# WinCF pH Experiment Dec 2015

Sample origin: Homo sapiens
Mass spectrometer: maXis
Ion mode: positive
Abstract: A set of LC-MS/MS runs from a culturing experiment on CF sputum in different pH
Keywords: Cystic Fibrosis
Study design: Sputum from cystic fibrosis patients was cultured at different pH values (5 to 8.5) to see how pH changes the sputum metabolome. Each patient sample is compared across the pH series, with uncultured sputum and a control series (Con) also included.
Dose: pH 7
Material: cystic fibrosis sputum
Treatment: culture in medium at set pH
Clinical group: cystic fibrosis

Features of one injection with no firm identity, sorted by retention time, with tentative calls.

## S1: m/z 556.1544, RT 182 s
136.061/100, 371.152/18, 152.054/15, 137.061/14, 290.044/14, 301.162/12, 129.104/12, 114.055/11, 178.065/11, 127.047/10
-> Low-mass fragments fit 114.055 C5H8NO2+. No formula scored well. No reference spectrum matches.

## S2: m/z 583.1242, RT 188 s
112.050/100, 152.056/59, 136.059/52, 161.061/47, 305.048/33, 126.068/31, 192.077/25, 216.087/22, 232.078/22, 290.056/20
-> No formula scored well. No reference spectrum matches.

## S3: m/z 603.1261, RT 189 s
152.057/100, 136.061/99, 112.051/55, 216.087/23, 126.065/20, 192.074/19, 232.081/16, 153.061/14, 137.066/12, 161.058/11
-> No formula scored well. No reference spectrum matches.

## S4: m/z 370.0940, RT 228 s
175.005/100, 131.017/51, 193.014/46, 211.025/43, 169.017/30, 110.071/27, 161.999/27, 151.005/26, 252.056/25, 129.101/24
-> No formula scored well. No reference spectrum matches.

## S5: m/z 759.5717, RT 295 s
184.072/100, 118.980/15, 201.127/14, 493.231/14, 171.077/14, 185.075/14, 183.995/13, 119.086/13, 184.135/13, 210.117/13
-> Low-mass fragments fit 119.086 C9H11+. No formula scored well. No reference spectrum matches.

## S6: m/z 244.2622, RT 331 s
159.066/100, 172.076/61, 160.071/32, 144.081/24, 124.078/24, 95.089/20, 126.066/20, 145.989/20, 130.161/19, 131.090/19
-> Tentative composition C15H34NO+. Much of the strong signal is not assigned to this ion.

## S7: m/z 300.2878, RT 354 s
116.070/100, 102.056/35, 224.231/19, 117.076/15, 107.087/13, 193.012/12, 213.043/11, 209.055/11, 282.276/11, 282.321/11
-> Composition C18H38NO2+; not identified further. Much of the strong signal is not assigned to this ion.

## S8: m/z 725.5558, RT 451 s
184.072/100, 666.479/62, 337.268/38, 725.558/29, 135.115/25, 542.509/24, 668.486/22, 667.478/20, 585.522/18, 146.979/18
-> No formula scored well. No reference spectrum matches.

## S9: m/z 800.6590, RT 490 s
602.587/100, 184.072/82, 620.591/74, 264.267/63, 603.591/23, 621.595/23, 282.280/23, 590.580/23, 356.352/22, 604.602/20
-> No formula scored well. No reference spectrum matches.

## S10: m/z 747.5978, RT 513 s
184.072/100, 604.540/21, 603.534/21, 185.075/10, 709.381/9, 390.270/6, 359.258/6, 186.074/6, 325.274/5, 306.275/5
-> Tentative composition C41H84N2O7P+.
Peak assignments: 184.072: C5H15NO4P+; 604.540: C35H75NO4P+

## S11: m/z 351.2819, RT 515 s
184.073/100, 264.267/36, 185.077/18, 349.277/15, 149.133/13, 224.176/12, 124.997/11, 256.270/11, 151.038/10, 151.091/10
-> No formula scored well. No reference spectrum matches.

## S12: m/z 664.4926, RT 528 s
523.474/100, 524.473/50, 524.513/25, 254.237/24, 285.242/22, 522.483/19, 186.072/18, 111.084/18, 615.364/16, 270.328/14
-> Tentative composition C35H71NO8P+. This scan alone may not settle the call.

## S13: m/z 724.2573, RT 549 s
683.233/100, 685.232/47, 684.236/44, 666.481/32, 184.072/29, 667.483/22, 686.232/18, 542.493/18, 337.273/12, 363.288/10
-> Tentative formulas, best first: C37H42NO14+, score 0.22. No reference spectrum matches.

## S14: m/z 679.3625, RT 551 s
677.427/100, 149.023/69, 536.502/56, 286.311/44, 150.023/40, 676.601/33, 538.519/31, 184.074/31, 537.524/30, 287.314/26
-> No formula scored well. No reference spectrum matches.

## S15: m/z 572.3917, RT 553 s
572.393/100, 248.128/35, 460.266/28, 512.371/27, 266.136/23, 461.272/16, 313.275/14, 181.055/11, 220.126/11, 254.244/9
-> Mass differences fit C2H4O2 to 512.371. No formula scored well. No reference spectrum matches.
